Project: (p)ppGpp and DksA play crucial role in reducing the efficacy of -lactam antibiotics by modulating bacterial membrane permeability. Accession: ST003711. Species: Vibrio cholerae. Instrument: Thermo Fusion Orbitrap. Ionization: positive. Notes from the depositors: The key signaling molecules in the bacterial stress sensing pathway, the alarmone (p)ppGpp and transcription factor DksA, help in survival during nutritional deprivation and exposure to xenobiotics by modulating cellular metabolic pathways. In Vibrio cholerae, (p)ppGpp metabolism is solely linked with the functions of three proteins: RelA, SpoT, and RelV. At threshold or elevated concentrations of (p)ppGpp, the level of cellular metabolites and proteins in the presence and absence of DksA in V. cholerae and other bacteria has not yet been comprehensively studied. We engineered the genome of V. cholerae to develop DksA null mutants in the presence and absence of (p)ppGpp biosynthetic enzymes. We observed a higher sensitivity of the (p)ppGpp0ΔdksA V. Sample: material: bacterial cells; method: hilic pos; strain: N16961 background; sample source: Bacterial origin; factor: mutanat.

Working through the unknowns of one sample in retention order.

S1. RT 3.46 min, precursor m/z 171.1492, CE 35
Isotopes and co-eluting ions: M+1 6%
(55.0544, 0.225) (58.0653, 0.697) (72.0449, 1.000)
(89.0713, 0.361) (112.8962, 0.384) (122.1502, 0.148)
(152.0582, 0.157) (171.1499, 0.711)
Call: C9H19N2O+; most likely C9H18N2O as [M+H]+. No structure assigned.
Annotated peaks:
  55.0544 C4H7+
  58.0653 C3H8N+
  72.0449 C3H6NO+
  89.0713 C3H9N2O+
  171.1499 C9H19N2O+ precursor

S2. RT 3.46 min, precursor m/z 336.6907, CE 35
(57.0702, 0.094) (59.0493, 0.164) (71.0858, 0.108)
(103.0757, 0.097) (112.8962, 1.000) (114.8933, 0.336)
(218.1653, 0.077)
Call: Reads as inorganic or metal-containing ion.

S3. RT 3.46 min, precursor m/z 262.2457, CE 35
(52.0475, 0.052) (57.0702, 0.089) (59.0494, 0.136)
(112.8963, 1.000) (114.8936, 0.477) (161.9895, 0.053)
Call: The ion is C15H33O3+. What was isolated is the M+1 isotope of that ion. The spectrum may be mixed.

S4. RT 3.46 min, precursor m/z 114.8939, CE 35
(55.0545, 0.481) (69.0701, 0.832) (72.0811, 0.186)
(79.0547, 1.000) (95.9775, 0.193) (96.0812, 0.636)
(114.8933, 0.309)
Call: Formula: undetermined. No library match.

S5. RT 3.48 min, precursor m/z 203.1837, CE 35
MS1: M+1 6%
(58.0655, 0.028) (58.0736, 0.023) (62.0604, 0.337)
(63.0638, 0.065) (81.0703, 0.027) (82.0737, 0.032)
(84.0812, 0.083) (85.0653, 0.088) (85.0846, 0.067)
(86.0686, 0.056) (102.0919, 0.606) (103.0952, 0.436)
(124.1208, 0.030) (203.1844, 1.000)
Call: The ion is C11H24NO2+. Likely class: Piperidines. What was isolated is the M+1 isotope of that ion.

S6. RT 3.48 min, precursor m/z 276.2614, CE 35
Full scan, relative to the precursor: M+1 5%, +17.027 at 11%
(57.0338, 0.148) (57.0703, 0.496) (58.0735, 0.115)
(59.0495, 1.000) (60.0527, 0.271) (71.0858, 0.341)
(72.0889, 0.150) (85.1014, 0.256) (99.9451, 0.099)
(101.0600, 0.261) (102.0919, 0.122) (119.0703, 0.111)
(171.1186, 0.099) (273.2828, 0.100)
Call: C16H35O3+; most likely C16H34O3 as [M+H]+. No structure assigned. What was isolated is the M+1 isotope of that ion.

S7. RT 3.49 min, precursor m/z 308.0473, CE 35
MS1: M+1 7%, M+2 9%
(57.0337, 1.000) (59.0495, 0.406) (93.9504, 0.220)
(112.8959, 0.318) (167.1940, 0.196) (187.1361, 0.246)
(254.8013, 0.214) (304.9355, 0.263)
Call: Tentative composition C10H12KN4O5+. What was isolated is the M+1 isotope of that ion.

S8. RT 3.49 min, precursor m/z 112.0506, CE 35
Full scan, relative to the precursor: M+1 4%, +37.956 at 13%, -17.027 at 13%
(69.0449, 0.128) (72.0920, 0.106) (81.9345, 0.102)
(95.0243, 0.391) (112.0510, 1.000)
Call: [M+H]+ of C4H5N3O; a weak lead is Cytosine, N=c1ccnc(O)[nH]1 or something close to it.
Chance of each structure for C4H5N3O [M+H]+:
  0.48 Cytosine, N=c1ccnc(O)[nH]1
  0.52 other
Annotated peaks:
  69.0449 C3H5N2+
  95.0243 C4H3N2O+
  112.0510 C4H6N3O+ precursor

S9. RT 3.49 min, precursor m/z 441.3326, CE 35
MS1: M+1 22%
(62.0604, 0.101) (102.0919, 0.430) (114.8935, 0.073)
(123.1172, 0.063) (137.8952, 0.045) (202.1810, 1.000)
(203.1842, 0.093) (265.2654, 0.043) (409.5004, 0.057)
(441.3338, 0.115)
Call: The ion is C24H45N2O5+. This scan alone may not settle the call.
Annotated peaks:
  62.0604 C2H8NO+
  102.0919 C5H12NO+
  123.1172 C9H15+
  202.1810 C11H24NO2+
  265.2654 C17H33N2+
  441.3338 C24H45N2O5+ precursor

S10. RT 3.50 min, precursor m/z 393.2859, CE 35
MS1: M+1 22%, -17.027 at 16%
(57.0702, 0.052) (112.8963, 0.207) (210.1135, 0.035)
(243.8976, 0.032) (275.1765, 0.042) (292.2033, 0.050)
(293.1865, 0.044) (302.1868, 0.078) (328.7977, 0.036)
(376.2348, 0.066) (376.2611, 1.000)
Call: [M+NH4]+ of C21H33N3O3; a weak lead is CC(C)(C)C(=O)Nc1cc(NC(=O)C(C)(C)C)cc(NC(=O)C(C)(C)C)c1 or something close to it. Likely class: Benzene and substituted derivatives.
Chance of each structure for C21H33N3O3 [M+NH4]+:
  0.36 CC(C)(C)C(=O)Nc1cc(NC(=O)C(C)(C)C)cc(NC(=O)C(C)(C)C)c1
  0.64 other
Annotated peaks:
  57.0702 C4H9+
  275.1765 C16H23N2O2+
  292.2033 C16H26N3O2+
  293.1865 C16H25N2O3+
  376.2611 C21H34N3O3+

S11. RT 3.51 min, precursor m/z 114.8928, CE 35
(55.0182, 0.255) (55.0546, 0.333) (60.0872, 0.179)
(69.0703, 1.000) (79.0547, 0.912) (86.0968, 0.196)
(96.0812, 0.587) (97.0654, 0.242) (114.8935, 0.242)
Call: Formula: undetermined. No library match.

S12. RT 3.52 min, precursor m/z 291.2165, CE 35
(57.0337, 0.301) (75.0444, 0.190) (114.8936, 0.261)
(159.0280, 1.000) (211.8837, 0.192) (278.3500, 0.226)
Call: Formula: undetermined. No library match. The spectrum may be mixed.

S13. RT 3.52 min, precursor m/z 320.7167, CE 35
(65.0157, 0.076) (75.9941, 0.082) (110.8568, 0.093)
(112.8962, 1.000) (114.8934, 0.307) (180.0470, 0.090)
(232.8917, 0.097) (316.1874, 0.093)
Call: Reads as inorganic or metal-containing ion.

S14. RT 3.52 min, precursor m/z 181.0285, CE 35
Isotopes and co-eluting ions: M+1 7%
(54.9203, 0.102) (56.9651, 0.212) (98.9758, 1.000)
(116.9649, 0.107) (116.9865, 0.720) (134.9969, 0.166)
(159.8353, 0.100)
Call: Reads as inorganic or metal-containing ion.

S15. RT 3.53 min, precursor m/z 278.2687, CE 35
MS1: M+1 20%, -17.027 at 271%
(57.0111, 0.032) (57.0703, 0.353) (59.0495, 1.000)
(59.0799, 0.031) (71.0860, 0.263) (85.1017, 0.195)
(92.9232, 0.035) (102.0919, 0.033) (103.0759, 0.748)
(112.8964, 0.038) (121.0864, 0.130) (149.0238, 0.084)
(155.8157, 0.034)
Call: [M+NH4]+ of C15H32O3; a weak lead is 1-[2-(2-methoxyethoxy)ethoxy]decane, CCCCCCCCCCOCCOCCOC or something close to it. Likely class: Organooxygen compounds.
Chance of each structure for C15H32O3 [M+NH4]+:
  0.52 1-[2-(2-methoxyethoxy)ethoxy]decane, CCCCCCCCCCOCCOCCOC
  0.04 2-(1-decoxypropan-2-yloxy)ethanol, CCCCCCCCCCOCC(C)OCCO
  0.44 other
Annotated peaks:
  57.0703 C4H9+
  59.0495 C3H7O+
  71.0860 C5H11+
  85.1017 C6H13+
  103.0759 C5H11O2+
  121.0864 C5H13O3+

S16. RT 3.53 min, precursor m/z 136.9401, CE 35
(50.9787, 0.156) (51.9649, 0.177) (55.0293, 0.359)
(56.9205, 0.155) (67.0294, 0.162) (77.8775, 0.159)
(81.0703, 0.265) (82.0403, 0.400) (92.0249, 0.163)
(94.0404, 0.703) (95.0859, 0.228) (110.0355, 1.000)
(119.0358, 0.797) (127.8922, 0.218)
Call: Formula: undetermined. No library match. The spectrum may be mixed.

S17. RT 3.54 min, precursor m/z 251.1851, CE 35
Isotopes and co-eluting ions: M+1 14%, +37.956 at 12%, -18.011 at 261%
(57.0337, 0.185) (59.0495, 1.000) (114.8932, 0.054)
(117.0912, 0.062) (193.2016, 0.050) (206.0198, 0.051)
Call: [M+H]+ of C12H26O5; a weak lead is Tetrapropylene glycol, CC(O)COC(C)COC(C)COC(C)CO or something close to it. Likely class: Organooxygen compounds.
Chance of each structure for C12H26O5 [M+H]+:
  0.38 Tetrapropylene glycol, CC(O)COC(C)COC(C)COC(C)CO
  0.07 CC(O)COCC(C)OC(C)COCC(C)O
  0.06 1-[2-[2-(2-hydroxypropoxy)propoxy]propoxy]propan-2-ol, CC(O)COCC(C)OCC(C)OCC(C)O
  0.04 3-[3-[3-(3-hydroxypropoxy)propoxy]propoxy]propan-1-ol, OCCCOCCCOCCCOCCCO
  0.45 other
Annotated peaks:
  57.0337 C3H5O+
  59.0495 C3H7O+
  117.0912 C6H13O2+

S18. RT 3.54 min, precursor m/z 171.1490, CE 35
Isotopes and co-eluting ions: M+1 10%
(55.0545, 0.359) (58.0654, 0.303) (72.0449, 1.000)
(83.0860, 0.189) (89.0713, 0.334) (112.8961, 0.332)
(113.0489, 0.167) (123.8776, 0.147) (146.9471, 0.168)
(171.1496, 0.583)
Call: [M+H]+ of C9H18N2O; best candidate, uncertain: 3-Cyclohexyl-1,1-dimethylurea, CN(C)C(=O)NC1CCCCC1.
Chance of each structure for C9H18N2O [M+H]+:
  0.58 3-Cyclohexyl-1,1-dimethylurea, CN(C)C(=O)NC1CCCCC1
  0.05 N,N,4,4,6-pentamethyl-5,6-dihydro-1,3-oxazin-2-amine, CC1CC(C)(C)N=C(N(C)C)O1
  0.37 other
Annotated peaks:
  55.0545 C4H7+
  58.0654 C3H8N+
  72.0449 C3H6NO+
  83.0860 C6H11+
  89.0713 C3H9N2O+
  171.1496 C9H19N2O+ precursor

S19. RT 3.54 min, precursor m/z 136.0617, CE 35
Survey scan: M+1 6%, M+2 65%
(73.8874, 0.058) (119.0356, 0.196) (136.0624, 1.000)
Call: The ion is C5H6N5+. This scan alone may not settle the call.
Annotated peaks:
  119.0356 C5H3N4+
  136.0624 C5H6N5+ precursor

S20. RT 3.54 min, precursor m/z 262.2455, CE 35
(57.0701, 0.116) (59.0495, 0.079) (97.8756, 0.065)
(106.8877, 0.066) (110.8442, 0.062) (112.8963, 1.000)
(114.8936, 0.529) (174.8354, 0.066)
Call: Tentative composition C15H33O3+. What was isolated is the M+1 isotope of that ion. The spectrum may be mixed.

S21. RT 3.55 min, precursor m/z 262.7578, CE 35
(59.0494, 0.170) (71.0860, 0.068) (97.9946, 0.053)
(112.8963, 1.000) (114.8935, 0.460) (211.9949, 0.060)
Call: Formula: undetermined. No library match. The spectrum may be mixed.

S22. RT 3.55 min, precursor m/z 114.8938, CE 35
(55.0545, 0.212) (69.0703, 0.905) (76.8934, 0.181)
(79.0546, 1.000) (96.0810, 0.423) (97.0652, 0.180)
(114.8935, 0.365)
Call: Formula: undetermined. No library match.

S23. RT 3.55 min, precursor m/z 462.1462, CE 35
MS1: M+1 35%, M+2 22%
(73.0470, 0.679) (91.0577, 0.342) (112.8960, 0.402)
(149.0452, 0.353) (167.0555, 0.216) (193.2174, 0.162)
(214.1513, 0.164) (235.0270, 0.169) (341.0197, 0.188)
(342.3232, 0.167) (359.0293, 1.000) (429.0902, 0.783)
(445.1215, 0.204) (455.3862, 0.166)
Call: Reads as siloxane background ion.

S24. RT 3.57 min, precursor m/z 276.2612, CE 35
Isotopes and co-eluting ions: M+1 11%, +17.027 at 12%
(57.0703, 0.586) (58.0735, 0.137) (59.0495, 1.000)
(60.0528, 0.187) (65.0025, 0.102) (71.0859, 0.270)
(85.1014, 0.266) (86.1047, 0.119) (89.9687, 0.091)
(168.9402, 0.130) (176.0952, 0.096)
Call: C16H35O3+; most likely C16H34O3 as [M+H]+. No structure assigned. What was isolated is the M+1 isotope of that ion.

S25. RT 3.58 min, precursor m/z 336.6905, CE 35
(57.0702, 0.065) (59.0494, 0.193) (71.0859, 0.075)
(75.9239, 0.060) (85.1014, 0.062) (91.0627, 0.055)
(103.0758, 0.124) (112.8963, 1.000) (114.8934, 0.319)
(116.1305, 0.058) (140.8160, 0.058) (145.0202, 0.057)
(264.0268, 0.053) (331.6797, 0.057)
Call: Reads as inorganic or metal-containing ion.

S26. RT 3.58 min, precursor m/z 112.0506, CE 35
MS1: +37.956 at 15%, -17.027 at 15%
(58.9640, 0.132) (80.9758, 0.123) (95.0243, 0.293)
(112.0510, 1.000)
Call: C4H6N3O+; most likely C4H5N3O as [M+H]+. No structure assigned.
Chance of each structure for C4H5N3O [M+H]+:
  0.34 Cytosine, N=c1ccnc(O)[nH]1
  0.66 other
Annotated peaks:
  95.0243 C4H3N2O+
  112.0510 C4H6N3O+ precursor

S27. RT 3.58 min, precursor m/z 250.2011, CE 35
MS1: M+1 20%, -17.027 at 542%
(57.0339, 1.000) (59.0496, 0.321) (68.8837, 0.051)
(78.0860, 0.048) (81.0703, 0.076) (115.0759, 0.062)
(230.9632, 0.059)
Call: Tentative composition C12H28NO4+.
Chance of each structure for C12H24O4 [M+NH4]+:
  0.31 C=CCOCC(C)OCC(C)OCC(C)O
  0.05 2-[2-(2-prop-2-enoxypropoxy)propoxy]propan-1-ol, C=CCOC(C)COC(C)COC(C)CO
  0.64 other
Annotated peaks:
  57.0339 C3H5O+
  59.0496 C3H7O+
  81.0703 C6H9+
  115.0759 C6H11O2+

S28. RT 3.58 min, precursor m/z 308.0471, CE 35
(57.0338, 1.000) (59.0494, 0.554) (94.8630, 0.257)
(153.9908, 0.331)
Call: [M+K]+ of C10H12N4O5; a weak lead is Inosine, O=c1nc[nH]c2c1ncn2C1OC(CO)C(O)C1O or something close to it. What was isolated is the M+1 isotope of that ion.

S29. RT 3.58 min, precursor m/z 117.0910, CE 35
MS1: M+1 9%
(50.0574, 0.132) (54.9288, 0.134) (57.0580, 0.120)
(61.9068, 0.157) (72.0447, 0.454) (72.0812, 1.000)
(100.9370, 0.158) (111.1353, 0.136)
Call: Tentative composition C6H13O2+. Possibly formed in the source. Much of the strong signal is not assigned to this ion.
